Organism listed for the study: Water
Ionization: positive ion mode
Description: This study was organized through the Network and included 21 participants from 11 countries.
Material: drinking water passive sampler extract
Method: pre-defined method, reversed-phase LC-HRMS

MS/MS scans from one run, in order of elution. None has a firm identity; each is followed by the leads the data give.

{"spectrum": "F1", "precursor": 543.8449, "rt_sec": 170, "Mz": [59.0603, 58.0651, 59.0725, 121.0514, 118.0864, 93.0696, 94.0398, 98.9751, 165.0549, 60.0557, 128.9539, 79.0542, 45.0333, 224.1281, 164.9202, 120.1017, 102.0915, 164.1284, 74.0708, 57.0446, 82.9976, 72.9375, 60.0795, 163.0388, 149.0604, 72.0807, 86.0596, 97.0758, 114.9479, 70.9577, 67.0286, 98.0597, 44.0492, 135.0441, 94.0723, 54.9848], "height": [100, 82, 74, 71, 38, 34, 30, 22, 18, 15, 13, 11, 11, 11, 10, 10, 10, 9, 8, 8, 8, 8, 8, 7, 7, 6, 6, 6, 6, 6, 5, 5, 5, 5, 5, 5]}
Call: Low-mass fragments fit 164.1284 C7H18NO3+, 120.1017 C5H14NO2+, 118.0864 C5H12NO2+, 102.0915 C5H12NO+, 98.0597 C5H8NO+, 97.0758 C5H9N2+, 94.0398 C4H4N3+, 93.0696 C7H9+, 79.0542 C6H7+, 72.0807 C4H10N+, 59.0603 C2H7N2+, 58.0651 C3H8N+, 57.0446 C2H5N2+, 45.0333 C2H5O+, 44.0492 C2H6N+.

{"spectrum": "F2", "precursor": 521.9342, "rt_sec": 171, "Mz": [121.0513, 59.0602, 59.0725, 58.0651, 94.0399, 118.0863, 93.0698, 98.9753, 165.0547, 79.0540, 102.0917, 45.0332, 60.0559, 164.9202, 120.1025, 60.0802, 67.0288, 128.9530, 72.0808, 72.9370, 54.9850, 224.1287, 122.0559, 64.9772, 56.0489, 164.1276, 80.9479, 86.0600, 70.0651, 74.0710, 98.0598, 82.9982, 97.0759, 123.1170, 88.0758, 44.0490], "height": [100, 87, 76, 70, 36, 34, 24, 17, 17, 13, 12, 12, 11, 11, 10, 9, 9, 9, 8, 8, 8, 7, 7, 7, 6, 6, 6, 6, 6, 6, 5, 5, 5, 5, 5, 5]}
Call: Low-mass fragments fit 120.1025 C5H14NO2+, 118.0863 C5H12NO2+, 102.0917 C5H12NO+, 98.0598 C5H8NO+, 94.0399 C4H4N3+, 93.0698 C7H9+, 86.0600 C4H8NO+, 79.0540 C6H7+, 74.0710 C2H8N3+, 72.0808 C4H10N+, 70.0651 C4H8N+, 67.0288 C3H3N2+, 59.0602 C2H7N2+, 58.0651 C3H8N+, 45.0332 C2H5O+.

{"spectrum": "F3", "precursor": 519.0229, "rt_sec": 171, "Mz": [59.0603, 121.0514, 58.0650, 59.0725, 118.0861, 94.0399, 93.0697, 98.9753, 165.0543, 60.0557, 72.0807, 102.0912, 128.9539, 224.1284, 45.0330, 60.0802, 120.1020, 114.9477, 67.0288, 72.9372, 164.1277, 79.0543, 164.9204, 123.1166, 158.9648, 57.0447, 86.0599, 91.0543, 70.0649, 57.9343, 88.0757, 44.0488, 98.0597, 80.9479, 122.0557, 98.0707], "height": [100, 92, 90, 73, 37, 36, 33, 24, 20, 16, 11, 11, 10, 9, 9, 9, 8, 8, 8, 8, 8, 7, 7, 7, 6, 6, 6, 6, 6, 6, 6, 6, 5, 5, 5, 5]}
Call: Low-mass fragments fit 123.1166 C9H15+, 120.1020 C5H14NO2+, 118.0861 C5H12NO2+, 102.0912 C5H12NO+, 98.0597 C5H8NO+, 94.0399 C4H4N3+, 93.0697 C7H9+, 91.0543 C7H7+, 88.0757 C4H10NO+, 86.0599 C4H8NO+, 79.0543 C6H7+, 72.0807 C4H10N+, 70.0649 C4H8N+, 67.0288 C3H3N2+, 59.0603 C2H7N2+, 58.0650 C3H8N+, 57.0447 C2H5N2+.

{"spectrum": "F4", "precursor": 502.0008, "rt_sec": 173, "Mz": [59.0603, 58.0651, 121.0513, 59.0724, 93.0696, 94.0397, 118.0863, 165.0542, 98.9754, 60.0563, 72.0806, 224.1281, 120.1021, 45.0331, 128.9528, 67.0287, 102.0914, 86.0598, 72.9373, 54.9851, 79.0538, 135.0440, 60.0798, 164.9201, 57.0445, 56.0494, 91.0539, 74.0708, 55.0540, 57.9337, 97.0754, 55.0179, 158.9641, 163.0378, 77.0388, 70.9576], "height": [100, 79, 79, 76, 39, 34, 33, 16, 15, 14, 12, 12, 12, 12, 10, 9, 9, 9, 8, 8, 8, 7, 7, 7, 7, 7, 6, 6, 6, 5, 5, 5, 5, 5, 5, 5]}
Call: Low-mass fragments fit 120.1021 C5H14NO2+, 118.0863 C5H12NO2+, 102.0914 C5H12NO+, 94.0397 C4H4N3+, 93.0696 C7H9+, 91.0539 C7H7+, 86.0598 C4H8NO+, 79.0538 C6H7+, 72.0806 C4H10N+, 67.0287 C3H3N2+, 59.0603 C2H7N2+, 58.0651 C3H8N+, 57.0445 C2H5N2+, 56.0494 C3H6N+, 55.0540 C4H7+, 55.0179 C3H3O+, 45.0331 C2H5O+.

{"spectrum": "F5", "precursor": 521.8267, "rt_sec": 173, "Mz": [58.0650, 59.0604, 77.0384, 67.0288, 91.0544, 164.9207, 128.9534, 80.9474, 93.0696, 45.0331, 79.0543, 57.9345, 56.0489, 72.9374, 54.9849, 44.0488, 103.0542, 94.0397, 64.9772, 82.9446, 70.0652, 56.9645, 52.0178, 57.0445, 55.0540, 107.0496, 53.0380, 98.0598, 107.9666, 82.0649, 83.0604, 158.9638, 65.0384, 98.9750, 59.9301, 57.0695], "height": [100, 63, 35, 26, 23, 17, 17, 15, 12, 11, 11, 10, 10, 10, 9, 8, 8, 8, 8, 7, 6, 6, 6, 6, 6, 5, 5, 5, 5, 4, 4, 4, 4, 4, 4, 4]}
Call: Low-mass fragments fit 107.0496 C7H7O+, 103.0542 C8H7+, 94.0397 C4H4N3+, 93.0696 C7H9+, 91.0544 C7H7+, 79.0543 C6H7+, 77.0384 C6H5+, 70.0652 C4H8N+, 67.0288 C3H3N2+, 59.0604 C2H7N2+, 58.0650 C3H8N+, 57.0445 C2H5N2+, 55.0540 C4H7+, 52.0178 C3H2N+, 45.0331 C2H5O+. Possible markers: 91.0544 (benzyl or tropylium).

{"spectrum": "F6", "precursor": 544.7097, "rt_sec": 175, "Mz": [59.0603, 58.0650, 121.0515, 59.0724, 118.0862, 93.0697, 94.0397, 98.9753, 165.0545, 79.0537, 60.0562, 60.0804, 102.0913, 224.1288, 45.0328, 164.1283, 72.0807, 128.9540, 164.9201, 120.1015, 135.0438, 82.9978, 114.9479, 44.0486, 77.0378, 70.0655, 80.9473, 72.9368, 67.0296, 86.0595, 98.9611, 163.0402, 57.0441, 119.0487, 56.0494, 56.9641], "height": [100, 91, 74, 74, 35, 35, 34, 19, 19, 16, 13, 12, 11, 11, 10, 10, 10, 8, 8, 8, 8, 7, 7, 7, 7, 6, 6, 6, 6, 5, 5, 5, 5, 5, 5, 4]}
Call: Low-mass fragments fit 164.1283 C7H18NO3+, 120.1015 C5H14NO2+, 118.0862 C5H12NO2+, 102.0913 C5H12NO+, 94.0397 C4H4N3+, 93.0697 C7H9+, 72.0807 C4H10N+, 70.0655 C4H8N+, 67.0296 C3H3N2+, 60.0804 C3H10N+, 59.0603 C2H7N2+, 58.0650 C3H8N+.

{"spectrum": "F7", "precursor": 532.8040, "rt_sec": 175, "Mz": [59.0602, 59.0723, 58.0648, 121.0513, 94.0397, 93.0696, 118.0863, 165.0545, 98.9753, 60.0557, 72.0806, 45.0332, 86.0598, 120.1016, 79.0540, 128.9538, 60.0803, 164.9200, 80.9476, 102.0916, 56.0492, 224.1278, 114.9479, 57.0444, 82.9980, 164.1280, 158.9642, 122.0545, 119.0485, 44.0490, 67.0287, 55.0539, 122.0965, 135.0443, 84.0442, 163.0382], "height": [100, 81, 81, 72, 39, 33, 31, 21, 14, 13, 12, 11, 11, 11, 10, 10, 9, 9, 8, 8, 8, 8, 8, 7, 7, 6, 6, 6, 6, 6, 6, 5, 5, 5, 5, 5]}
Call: Low-mass fragments fit 164.1280 C7H18NO3+, 122.0965 C8H12N+, 120.1016 C5H14NO2+, 118.0863 C5H12NO2+, 102.0916 C5H12NO+, 94.0397 C4H4N3+, 93.0696 C7H9+, 86.0598 C4H8NO+, 79.0540 C6H7+, 72.0806 C4H10N+, 67.0287 C3H3N2+, 59.0602 C2H7N2+, 58.0648 C3H8N+, 57.0444 C2H5N2+, 56.0492 C3H6N+, 55.0539 C4H7+, 45.0332 C2H5O+.

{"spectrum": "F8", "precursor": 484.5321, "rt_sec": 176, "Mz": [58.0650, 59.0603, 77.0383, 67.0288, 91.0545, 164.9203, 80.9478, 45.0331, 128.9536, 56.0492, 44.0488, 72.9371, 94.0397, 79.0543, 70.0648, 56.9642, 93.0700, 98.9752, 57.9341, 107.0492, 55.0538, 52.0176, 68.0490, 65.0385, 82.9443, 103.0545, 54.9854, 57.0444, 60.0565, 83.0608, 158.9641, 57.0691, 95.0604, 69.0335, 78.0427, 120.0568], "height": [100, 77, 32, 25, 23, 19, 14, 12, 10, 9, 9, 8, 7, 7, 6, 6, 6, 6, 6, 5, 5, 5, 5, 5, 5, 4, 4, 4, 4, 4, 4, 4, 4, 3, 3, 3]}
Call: Low-mass fragments fit 107.0492 C7H7O+, 94.0397 C4H4N3+, 93.0700 C7H9+, 91.0545 C7H7+, 79.0543 C6H7+, 77.0383 C6H5+, 70.0648 C4H8N+, 67.0288 C3H3N2+, 59.0603 C2H7N2+, 58.0650 C3H8N+, 56.0492 C3H6N+, 55.0538 C4H7+, 45.0331 C2H5O+. Possible markers: 91.0545 (benzyl or tropylium).
